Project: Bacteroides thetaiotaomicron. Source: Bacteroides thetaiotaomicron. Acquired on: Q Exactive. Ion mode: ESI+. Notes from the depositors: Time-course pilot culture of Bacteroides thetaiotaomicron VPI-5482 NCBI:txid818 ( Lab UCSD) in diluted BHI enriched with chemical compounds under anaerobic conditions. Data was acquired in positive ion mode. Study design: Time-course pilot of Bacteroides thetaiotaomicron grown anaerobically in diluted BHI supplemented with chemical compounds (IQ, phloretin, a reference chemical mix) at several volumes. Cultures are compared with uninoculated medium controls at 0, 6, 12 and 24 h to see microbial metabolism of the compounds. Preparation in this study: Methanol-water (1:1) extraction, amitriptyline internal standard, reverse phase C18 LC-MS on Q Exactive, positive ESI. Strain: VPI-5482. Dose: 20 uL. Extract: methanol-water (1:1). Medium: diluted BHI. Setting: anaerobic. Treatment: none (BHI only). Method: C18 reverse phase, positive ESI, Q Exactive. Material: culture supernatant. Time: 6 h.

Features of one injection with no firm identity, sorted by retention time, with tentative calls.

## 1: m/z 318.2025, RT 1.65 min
{60.045, 11} (C2H6NO+)
{70.065, 9} (C4H8N+)
{72.081, 34} (C4H10N+)
{86.097, 53} (C5H12N+)
{87.055, 13} (C3H7N2O+)
{114.091, 7} (C6H12NO+)
{118.086, 5} (C5H12NO2+)
{128.107, 4}
{132.102, 15} (C6H14NO2+)
{159.077, 13} (C6H11N2O3+)
{159.113, 100} (C7H15N2O2+)
{167.082, 10} (C8H11N2O2+)
{173.129, 71} (C8H17N2O2+)
{187.072, 5} (C7H11N2O4+)
{187.108, 34} (C8H15N2O3+)
{201.124, 18} (C9H17N2O3+)
{205.118, 10} (C8H17N2O4+)
{219.134, 10} (C9H19N2O4+ (loss of C5H9NO))
Result: Tentatively Ser-Val-Leu, CC(C)CC(NC(=O)C(NC(=O)C(N)CO)C(C)C)C(=O)O or a related isomer (C14H27N3O5, [M+H]+). Likely class: Carboxylic acids and derivatives. Confidence 0.52.
Chance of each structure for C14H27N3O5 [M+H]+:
  0.20 Ser-Val-Ile, CCC(C)C(NC(=O)C(NC(=O)C(N)CO)C(C)C)C(=O)O
  0.15 Ser-Val-Leu, CC(C)CC(NC(=O)C(NC(=O)C(N)CO)C(C)C)C(=O)O
  0.07 Ser-Leu-Val, CC(C)CC(NC(=O)C(N)CO)C(=O)NC(C(=O)O)C(C)C
  0.58 not listed

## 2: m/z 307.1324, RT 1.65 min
{61.011, 2}
{70.065, 7} (C4H8N+)
{72.081, 33} (C4H10N+)
{79.021, 46} (C2H7OS+)
{84.045, 22} (C4H6NO+)
{86.097, 4} (C5H12N+)
{104.053, 2}
{110.071, 2}
{112.112, 2}
{118.086, 42} (C5H12NO2+)
{138.091, 3}
{141.102, 2}
{155.118, 4}
{158.118, 2}
{171.076, 1}
{183.113, 100} (C9H15N2O2+)
{211.108, 15} (C10H15N2O3+ (loss of C2H8O2S))
{229.119, 83} (C10H17N2O4+ (loss of C2H6OS))
Result: Best ion formula, uncertain: C12H23N2O5S+. This spectrum alone may not be enough to confirm it. Confidence 0.69.

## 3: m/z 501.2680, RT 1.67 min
{70.065, 46} (C4H8N+)
{72.081, 36} (C4H10N+)
{84.081, 11} (C5H10N+)
{86.060, 30} (C4H8NO+)
{86.096, 10} (C5H12N+)
{127.086, 11} (C6H11N2O+)
{129.102, 31} (C6H13N2O+)
{143.082, 26} (C6H11N2O2+)
{155.081, 7} (C7H11N2O2+)
{157.098, 11} (C7H13N2O2+)
{171.077, 100} (C7H11N2O3+)
{175.108, 14} (C7H15N2O3+)
{229.155, 5} (C11H21N2O3+)
{242.149, 11} (C9H18N6O2+•)
{270.145, 27} (C12H20N3O4+)
{302.172, 8}
{331.163, 13} (C15H25NO7+•)
{345.178, 73} (C14H25N4O6+)
Result: Best ion formula, uncertain: C21H37N6O8+. Confidence 0.69.

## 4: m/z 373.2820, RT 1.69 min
{70.066, 14} (C4H8N+)
{72.081, 7} (C4H10N+)
{84.081, 17} (C5H10N+)
{86.097, 18} (C5H12N+)
{116.071, 2}
{127.086, 3}
{129.102, 100} (C6H13N2O+)
{147.113, 3}
{155.082, 2}
{185.056, 2}
{197.165, 3}
{201.123, 2}
{225.160, 2}
{226.118, 2}
{242.187, 15} (C12H24N3O2+)
{243.171, 2}
{260.197, 10} (C12H26N3O3+)
{373.281, 9} (C18H37N4O4+ precursor)
Result: Tentatively Lys-Ile-Leu, CCC(C)C(NC(=O)C(N)CCCCN)C(=O)NC(CC(C)C)C(=O)O or a related isomer (C18H36N4O4, [M+H]+). Likely class: Polypeptides. Confidence 0.52.

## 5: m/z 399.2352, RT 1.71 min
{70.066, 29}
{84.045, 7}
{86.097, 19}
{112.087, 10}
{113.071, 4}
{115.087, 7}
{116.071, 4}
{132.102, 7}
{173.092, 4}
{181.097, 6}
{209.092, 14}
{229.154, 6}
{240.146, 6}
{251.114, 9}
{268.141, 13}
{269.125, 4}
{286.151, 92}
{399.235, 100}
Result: Reads as magnesium adduct ion (MgC18H35N2O6+). Confidence 0.51.

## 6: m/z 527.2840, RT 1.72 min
{70.065, 58} (C4H8N+)
{86.060, 17} (C4H8NO+)
{86.096, 9} (C5H12N+)
{127.087, 37} (C6H11N2O+)
{129.103, 2}
{143.082, 10} (C6H11N2O2+)
{143.118, 9} (C7H15N2O+)
{155.082, 21} (C7H11N2O2+)
{171.077, 18} (C7H11N2O3+)
{171.114, 2}
{187.108, 100} (C8H15N2O3+)
{244.129, 12} (C10H18N3O4+)
{268.129, 2}
{325.152, 2}
{339.166, 2}
{357.177, 61} (C15H25N4O6+)
{410.239, 2}
{527.291, 2}
Result: C23H39N6O8+; most likely C23H38N6O8 as [M+H]+. No structure assigned. Confidence 0.87.

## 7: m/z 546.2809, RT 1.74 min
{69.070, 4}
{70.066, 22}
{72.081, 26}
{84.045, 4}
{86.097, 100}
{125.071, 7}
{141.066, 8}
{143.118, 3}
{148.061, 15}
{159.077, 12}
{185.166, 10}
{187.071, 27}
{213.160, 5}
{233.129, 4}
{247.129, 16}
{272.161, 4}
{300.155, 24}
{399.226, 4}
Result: Low-mass fragments fit 159.077 C6H11N2O3+, 148.061 C5H10NO4+, 141.066 C6H9N2O2+, 125.071 C6H9N2O+, 86.097 C5H12N+, 72.081 C4H10N+, 70.066 C4H8N+. Possible markers: 86.097 (leucine or isoleucine immonium), 70.066 (proline immonium). Tentative formulas, best first: C28H40N3O8+ (score 0.24, explains 92%). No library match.

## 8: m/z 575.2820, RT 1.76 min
{70.066, 100} (C4H8N+)
{72.081, 6} (C4H10N+)
{84.044, 8} (C4H6NO+)
{86.097, 52} (C5H12N+)
{118.086, 6} (C5H12NO2+)
{120.081, 27} (C8H10N+)
{129.066, 7} (C5H9N2O2+)
{133.061, 9} (C4H9N2O3+)
{171.113, 19} (C8H15N2O2+)
{175.108, 6} (C7H15N2O3+)
{216.098, 8} (C8H14N3O4+)
{217.133, 30} (C13H17N2O+)
{226.119, 12} (C10H16N3O3+)
{244.094, 7} (C9H14N3O5+)
{245.128, 17} (C14H17N2O2+)
{288.192, 19} (C13H26N3O4+)
{331.161, 9} (C13H23N4O6+)
{428.215, 10} (C18H30N5O7+)
Result: Tentatively NC(=O)CCC(NC(=O)C1CCCN1C(=O)C1CCCN1C(=O)C(N)Cc1ccccc1)C(=O)NC(CO)C(=O)O or a related isomer (C27H38N6O8, [M+H]+). Confidence 0.61.
Chance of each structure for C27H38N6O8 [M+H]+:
  0.61 NC(=O)CCC(NC(=O)C1CCCN1C(=O)C1CCCN1C(=O)C(N)Cc1ccccc1)C(=O)NC(CO)C(=O)O
  0.39 not listed
